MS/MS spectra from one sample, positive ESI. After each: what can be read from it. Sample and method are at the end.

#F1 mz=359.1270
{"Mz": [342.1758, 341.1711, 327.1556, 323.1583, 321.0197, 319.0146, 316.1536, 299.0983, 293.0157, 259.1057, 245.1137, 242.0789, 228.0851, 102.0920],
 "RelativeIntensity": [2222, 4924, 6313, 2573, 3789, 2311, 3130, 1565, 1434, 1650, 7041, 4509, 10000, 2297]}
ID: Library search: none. Formula: undetermined. Fragments with one fitting formula: 102.0920 C5H12NO+. Elutes at 150 s.

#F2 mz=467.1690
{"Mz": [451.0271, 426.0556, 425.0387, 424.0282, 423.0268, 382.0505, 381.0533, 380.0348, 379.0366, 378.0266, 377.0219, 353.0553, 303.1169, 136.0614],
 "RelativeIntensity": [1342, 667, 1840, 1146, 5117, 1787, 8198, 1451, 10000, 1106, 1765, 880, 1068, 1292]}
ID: Best ion formula, uncertain: C24H28NaO8+. Some main peaks are unassigned, so the spectrum may be mixed. Elutes at 153 s.

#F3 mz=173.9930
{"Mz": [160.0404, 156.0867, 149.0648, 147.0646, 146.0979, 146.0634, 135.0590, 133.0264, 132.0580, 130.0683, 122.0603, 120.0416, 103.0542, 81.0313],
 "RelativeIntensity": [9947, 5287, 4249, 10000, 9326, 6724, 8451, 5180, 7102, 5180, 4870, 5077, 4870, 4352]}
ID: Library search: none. Formula: undetermined. Elutes at 153 s.

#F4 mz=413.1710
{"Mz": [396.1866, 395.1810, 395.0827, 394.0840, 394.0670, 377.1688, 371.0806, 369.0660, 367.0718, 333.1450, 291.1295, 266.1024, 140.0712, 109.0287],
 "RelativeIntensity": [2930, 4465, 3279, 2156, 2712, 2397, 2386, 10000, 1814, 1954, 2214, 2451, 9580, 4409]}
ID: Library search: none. Formula: undetermined. Fragments with one fitting formula: 140.0712 C7H10NO2+, 109.0287 C6H5O2+. Elutes at 154 s.

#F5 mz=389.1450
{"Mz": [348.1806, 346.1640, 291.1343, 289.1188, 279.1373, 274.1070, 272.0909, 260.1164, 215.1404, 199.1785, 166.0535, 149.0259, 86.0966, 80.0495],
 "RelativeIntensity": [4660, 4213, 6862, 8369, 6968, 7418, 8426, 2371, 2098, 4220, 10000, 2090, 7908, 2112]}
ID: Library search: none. Formula: undetermined. Fragments with one fitting formula: 86.0966 C5H12N+, 80.0495 C5H6N+. Possible markers: 86.0966 (leucine or isoleucine immonium). Elutes at 155 s.

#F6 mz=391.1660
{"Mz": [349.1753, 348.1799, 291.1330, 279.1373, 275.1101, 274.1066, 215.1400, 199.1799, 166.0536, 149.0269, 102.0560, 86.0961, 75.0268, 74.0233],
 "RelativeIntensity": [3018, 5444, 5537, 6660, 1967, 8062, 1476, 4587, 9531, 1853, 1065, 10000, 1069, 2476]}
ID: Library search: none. Formula: undetermined. Fragments with one fitting formula: 86.0961 C5H12N+, 74.0233 C2H4NO2+. Possible markers: 86.0961 (leucine or isoleucine immonium). Elutes at 155 s.

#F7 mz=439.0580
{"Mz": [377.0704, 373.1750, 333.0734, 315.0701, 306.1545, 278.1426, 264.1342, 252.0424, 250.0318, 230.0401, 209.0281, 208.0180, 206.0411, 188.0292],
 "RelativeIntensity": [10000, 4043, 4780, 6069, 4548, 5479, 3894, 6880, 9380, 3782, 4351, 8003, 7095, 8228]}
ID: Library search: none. Formula candidates: C19H14F3N2O5S+ 0.61. If right, neutral C19H13F3N2O5S, [M+H]+. Elutes at 157 s.

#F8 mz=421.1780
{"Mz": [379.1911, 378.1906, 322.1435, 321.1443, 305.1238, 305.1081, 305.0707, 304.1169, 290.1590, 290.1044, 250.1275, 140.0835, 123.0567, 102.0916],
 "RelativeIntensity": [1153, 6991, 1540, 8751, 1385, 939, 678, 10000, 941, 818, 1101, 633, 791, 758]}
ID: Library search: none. Formula: undetermined. Fragments with one fitting formula: 102.0916 C5H12NO+. Elutes at 159 s.

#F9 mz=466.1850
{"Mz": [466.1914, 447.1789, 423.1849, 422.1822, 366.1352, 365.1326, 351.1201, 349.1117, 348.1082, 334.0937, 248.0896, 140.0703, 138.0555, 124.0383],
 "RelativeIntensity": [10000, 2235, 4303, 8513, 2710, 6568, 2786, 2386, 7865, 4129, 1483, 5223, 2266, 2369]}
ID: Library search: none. Formula: undetermined. Fragments with one fitting formula: 138.0555 C7H8NO2+. Elutes at 160 s.

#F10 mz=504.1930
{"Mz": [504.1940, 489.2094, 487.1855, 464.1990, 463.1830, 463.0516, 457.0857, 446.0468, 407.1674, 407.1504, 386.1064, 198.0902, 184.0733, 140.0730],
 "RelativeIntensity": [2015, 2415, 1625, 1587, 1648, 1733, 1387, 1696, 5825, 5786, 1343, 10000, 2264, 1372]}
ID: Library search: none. Formula: undetermined. Elutes at 162 s.

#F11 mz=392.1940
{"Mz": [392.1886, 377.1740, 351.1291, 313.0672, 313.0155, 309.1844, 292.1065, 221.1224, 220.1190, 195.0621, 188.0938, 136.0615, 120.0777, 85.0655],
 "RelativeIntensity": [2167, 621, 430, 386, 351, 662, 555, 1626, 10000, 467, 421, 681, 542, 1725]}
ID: Best ion formula, uncertain: C18H26N5O5+. Estimated probability 0.64. Elutes at 163 s.
Fragment ions: 188.0938 C9H10N5+; 120.0777 C3H10N3O2+; 85.0655 C5H9O+

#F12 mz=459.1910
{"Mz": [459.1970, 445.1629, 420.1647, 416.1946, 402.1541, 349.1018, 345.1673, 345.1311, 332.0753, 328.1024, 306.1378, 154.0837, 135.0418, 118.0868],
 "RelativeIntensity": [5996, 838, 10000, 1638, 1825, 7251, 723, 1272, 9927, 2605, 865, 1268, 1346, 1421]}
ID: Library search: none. Formula: undetermined. Fragments with one fitting formula: 118.0868 C5H12NO2+. Elutes at 171 s.

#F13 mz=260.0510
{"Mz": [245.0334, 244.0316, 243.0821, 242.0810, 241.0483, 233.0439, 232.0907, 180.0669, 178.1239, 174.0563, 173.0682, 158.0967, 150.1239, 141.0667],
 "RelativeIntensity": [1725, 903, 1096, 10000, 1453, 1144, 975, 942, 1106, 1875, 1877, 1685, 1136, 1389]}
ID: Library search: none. Formula: undetermined. Elutes at 171 s.

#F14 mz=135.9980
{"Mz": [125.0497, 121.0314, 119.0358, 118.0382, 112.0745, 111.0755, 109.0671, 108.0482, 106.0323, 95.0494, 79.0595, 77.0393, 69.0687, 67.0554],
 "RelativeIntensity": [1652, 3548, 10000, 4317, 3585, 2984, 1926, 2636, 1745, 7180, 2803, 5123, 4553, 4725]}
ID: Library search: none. Formula: undetermined. Elutes at 172 s.

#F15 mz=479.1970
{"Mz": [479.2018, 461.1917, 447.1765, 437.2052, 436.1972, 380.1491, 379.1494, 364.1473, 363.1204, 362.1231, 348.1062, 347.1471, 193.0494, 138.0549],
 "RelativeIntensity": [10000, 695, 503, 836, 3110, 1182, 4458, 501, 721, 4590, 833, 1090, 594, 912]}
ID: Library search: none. Formula: undetermined. Elutes at 174 s.

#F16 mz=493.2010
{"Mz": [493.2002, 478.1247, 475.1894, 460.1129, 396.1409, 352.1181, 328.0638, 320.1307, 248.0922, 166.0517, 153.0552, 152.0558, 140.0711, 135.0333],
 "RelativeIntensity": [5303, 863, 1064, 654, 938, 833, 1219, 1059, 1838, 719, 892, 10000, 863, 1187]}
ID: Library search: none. Formula: undetermined. Precursor loses H2O to 475.1894. Fragments with one fitting formula: 153.0552 C8H9O3+, 140.0711 C7H10NO2+. Elutes at 174 s.

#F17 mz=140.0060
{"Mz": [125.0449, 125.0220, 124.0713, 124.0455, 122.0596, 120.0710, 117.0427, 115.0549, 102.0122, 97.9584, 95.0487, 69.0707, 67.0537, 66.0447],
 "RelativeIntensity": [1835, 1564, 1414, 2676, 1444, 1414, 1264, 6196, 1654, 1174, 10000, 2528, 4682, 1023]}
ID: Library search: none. Formula: undetermined. Precursor loses C3H6 to 97.9584. Elutes at 175 s.

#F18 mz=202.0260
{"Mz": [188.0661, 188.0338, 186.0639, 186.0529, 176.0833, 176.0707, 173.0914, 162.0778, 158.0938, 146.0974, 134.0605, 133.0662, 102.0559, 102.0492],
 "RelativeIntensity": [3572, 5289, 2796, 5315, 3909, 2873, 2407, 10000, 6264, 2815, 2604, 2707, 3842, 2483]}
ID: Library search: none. Formula: undetermined. Fragments with one fitting formula: 102.0559 C4H8NO2+. Elutes at 175 s.

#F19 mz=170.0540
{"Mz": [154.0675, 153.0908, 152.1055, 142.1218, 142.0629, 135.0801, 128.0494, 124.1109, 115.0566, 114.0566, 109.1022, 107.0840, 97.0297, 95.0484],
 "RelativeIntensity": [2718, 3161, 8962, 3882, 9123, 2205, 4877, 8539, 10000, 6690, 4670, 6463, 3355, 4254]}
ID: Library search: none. Formula: undetermined. Elutes at 177 s.

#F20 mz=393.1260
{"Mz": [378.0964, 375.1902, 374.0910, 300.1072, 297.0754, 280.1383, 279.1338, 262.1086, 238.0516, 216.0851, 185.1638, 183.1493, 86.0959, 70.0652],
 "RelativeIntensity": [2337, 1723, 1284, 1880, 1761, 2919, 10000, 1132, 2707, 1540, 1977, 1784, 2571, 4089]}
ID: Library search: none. Formula candidates: C20H20F3N2OS+ 0.19. Fragments with one fitting formula: 86.0959 C5H12N+, 70.0652 C4H8N+. Possible markers: 86.0959 (leucine or isoleucine immonium), 70.0652 (proline immonium). Elutes at 178 s.

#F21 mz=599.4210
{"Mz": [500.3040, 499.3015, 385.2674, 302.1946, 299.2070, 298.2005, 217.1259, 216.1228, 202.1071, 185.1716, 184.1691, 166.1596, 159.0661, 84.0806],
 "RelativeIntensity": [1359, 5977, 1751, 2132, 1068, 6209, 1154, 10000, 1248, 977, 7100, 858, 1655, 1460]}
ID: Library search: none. Formula: undetermined. Fragments with one fitting formula: 166.1596 C11H20N+, 84.0806 C5H10N+. Elutes at 180 s.

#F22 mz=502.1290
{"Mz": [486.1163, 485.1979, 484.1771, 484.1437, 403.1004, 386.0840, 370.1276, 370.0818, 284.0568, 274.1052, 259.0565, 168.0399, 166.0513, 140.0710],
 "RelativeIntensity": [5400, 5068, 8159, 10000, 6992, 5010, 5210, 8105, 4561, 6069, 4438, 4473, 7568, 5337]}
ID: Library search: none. Formula: undetermined. Fragments with one fitting formula: 168.0399 C6H6N3O3+, 140.0710 C7H10NO2+. Elutes at 182 s.

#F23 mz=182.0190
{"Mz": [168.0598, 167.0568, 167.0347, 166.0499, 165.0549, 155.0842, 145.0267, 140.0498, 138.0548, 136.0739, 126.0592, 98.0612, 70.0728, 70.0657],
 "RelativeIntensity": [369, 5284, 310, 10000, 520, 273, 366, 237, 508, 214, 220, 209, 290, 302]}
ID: Reads as siloxane background ion. Estimated probability 0.95. Elutes at 185 s.

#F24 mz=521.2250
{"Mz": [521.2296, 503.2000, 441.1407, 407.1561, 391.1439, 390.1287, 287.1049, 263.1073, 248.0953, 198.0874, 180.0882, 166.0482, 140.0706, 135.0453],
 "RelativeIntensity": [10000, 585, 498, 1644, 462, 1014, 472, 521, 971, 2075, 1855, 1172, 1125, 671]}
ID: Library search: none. Formula: undetermined. Elutes at 185 s.

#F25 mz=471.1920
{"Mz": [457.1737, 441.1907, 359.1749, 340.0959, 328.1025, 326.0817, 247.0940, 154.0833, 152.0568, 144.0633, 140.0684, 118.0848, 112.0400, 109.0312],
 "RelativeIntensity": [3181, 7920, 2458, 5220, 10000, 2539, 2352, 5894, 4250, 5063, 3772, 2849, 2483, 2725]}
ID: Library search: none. Formula: undetermined. Fragments with one fitting formula: 112.0400 C5H6NO2+. Elutes at 185 s.

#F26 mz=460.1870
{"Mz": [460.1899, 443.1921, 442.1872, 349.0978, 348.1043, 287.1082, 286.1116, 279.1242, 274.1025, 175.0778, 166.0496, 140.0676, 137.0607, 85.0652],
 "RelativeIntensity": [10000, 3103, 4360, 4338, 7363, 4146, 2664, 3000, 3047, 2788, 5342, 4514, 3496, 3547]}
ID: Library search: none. Formula: undetermined. Fragments with one fitting formula: 137.0607 C8H9O2+, 85.0652 C5H9O+. Elutes at 185 s.

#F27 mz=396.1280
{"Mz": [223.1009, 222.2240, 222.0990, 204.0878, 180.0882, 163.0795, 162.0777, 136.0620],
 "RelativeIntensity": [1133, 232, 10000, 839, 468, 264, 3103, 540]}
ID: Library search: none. Formula: undetermined. Fragments with one fitting formula: 162.0777 C7H8N5+, 136.0620 C5H6N5+. Elutes at 186 s.

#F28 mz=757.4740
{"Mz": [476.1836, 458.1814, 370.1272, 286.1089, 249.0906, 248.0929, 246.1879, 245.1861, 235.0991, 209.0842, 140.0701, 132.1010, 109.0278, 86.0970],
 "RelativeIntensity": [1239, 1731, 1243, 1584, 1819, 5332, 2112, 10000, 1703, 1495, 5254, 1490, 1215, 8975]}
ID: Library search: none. Formula: undetermined. Fragments with one fitting formula: 86.0970 C5H12N+. Possible markers: 86.0970 (leucine or isoleucine immonium). Elutes at 187 s.

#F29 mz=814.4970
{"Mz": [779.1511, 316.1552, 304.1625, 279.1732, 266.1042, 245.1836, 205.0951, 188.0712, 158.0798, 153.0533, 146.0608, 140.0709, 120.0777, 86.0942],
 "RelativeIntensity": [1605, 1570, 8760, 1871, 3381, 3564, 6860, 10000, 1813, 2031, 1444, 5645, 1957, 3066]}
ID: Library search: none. Formula: undetermined. Fragments with one fitting formula: 140.0709 C7H10NO2+. Elutes at 189 s.

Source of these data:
Source: Lecanicillium psalliotae
Acquired on: Xevo TQ MS
Sample: medium: brown rice; strain: H35
Study: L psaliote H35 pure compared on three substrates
